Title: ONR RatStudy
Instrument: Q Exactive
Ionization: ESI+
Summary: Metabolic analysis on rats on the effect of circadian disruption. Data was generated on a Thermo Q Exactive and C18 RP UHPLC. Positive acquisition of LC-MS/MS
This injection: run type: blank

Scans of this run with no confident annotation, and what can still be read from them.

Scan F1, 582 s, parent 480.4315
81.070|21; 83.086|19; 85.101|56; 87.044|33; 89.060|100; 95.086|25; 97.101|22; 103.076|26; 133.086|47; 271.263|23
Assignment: No annotation.

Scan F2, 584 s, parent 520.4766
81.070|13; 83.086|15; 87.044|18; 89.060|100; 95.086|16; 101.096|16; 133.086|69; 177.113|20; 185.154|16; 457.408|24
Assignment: No confident match or formula.

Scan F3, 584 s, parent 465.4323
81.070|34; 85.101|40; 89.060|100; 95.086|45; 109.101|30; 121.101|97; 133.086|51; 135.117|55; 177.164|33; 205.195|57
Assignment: Not annotated.

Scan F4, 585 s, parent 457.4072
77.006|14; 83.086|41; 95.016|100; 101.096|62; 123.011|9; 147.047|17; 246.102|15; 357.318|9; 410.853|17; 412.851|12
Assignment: Unassigned.

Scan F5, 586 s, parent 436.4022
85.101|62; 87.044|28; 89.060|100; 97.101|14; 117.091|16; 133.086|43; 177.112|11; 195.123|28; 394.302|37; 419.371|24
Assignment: C24H54NO5+; most likely C24H50O5 as [M+NH4]+. No structure assigned. Confidence 0.77.
Assigned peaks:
- 85.101 C6H13+
- 87.044 C4H7O2+
- 97.101 C7H13+
- 117.091 C6H13O2+
- 195.123 C8H19O5+
- 419.371 C24H51O5+ loss of NH3
Chance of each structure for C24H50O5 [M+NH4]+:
- 2-[2-[2-(2-hexadecoxyethoxy)ethoxy]ethoxy]ethanol, CCCCCCCCCCCCCCCCOCCOCCOCCOCCO: 0.50
- not listed: 0.50

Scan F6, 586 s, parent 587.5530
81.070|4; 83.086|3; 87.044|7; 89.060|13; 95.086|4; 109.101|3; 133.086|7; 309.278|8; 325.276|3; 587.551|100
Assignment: No annotation.

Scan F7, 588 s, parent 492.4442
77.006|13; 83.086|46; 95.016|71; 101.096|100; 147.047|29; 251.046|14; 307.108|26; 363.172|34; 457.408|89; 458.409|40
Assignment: Mass differences fit H2O + NH3 to 457.408.

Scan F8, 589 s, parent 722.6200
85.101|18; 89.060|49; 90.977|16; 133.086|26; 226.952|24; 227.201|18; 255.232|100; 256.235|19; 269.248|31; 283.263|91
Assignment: Unassigned.

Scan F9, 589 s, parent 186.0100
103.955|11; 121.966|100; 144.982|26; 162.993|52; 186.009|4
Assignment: Likely inorganic or metal-containing ion. Confidence 0.80.

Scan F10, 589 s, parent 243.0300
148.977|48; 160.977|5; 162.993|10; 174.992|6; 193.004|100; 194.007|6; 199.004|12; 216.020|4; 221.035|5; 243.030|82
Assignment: Likely metal adduct ion. Confidence 0.58.

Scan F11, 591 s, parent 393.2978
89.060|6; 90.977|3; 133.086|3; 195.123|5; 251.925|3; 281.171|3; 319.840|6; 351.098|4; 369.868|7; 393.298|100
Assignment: Tentative composition C22H42NaO4+. Another ion of the same compound would help confirm this.

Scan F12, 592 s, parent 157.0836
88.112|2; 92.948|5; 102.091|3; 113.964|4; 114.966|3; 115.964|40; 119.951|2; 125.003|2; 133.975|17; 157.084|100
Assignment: Tentative composition C6H14NaO3+. The call may need more than this one scan.

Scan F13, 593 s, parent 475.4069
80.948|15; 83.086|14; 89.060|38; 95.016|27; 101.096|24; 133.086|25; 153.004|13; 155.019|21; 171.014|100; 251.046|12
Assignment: Unknown.

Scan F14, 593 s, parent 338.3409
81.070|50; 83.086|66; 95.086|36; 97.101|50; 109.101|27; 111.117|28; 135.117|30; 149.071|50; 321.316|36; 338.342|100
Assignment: C22H44NO+; most likely C22H43NO as [M+H]+. No structure assigned. Confidence 0.93.
Assigned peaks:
- 81.070 C6H9+
- 83.086 C6H11+
- 95.086 C7H11+
- 97.101 C7H13+
- 109.101 C8H13+
- 111.117 C8H15+
- 135.117 C10H15+
- 321.316 C22H41O+ loss of NH3
- 338.342 C22H44NO+ precursor

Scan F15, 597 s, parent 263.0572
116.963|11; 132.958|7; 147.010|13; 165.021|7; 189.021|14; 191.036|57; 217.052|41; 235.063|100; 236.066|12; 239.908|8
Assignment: Mass differences fit CO to 235.063, CH2O2 to 217.052. Ranked ion formulas (unconfirmed): C10H15O6S+ (score 0.73, explains 77%). The first would be C10H14O6S as [M+H]+. Assuming C10H15O6S+: fragment formulas: 235.063 C9H15O5S+, 217.052 C9H13O4S+, 191.036 C7H11O4S+, 189.021 C7H9O4S+, 165.021 C5H9O4S+, 147.010 C5H7O3S+, 132.958 C3HO4S+, 116.963 C3HO3S+.

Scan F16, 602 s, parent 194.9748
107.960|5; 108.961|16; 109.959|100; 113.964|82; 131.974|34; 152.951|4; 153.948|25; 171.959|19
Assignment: Likely inorganic or metal-containing ion. Confidence 0.80.

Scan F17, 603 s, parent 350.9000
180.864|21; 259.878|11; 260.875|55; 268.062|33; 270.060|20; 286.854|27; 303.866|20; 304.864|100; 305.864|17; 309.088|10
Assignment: Likely inorganic or metal-containing ion. Confidence 0.80.

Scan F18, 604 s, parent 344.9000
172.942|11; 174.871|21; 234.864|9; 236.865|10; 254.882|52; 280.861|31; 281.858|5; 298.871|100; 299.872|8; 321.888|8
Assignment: Likely inorganic or metal-containing ion. Confidence 0.80.

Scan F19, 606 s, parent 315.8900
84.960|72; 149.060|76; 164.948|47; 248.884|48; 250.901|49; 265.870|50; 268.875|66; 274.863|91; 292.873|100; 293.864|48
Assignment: Likely inorganic or metal-containing ion. Confidence 0.80.

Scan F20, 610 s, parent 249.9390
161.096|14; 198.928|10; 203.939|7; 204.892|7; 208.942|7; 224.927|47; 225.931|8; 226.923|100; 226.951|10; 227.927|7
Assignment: Likely inorganic or metal-containing ion. Confidence 0.80.

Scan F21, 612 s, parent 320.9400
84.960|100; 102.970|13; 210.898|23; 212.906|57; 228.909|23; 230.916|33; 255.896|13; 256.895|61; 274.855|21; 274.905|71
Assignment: Likely inorganic or metal-containing ion. Confidence 0.80.

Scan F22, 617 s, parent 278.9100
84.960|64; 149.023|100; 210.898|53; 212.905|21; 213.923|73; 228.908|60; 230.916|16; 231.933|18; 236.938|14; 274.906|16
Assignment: Likely inorganic or metal-containing ion. Confidence 0.80.

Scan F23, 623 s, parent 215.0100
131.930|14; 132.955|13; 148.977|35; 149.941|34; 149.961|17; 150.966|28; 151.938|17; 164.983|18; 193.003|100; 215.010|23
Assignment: Likely inorganic or metal-containing ion. Confidence 0.80.

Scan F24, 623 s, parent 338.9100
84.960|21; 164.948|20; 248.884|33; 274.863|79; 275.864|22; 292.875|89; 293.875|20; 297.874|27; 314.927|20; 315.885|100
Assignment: Likely inorganic or metal-containing ion. Confidence 0.80.

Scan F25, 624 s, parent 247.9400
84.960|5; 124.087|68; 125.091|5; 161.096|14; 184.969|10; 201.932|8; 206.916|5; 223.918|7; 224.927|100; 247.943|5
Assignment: Likely inorganic or metal-containing ion. Confidence 0.80.

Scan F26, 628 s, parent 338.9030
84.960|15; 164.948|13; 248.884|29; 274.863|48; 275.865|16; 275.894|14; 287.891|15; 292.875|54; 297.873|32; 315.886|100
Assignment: Likely inorganic or metal-containing ion. Confidence 0.80.

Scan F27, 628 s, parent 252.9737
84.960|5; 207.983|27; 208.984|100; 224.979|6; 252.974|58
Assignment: Likely inorganic or metal-containing ion. Confidence 0.80.

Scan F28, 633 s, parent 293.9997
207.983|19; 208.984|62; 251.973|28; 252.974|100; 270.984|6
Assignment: Likely inorganic or metal-containing ion. Confidence 0.80.

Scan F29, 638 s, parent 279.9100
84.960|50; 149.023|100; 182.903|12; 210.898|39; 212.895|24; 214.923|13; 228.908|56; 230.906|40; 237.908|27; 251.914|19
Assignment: Likely inorganic or metal-containing ion. Confidence 0.80.

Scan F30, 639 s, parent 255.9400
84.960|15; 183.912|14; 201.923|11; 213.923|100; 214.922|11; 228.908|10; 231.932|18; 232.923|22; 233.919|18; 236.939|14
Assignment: Likely inorganic or metal-containing ion. Confidence 0.80.

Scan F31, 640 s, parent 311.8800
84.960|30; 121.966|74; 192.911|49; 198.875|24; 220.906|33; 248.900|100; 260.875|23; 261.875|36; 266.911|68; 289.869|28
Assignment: Likely inorganic or metal-containing ion. Confidence 0.80.

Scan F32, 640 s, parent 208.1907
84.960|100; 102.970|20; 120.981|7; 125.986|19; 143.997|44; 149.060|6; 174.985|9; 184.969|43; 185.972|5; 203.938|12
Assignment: Tentative composition C10H26NO3+. The call may need more than this one scan. Some main peaks are unassigned, so the spectrum may be mixed.

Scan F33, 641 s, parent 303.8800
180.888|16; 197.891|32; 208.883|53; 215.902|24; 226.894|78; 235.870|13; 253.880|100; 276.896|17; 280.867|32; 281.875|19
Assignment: Likely inorganic or metal-containing ion. Confidence 0.80.

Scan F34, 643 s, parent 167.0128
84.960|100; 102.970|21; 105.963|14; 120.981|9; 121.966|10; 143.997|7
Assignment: Likely inorganic or metal-containing ion. Confidence 0.80.
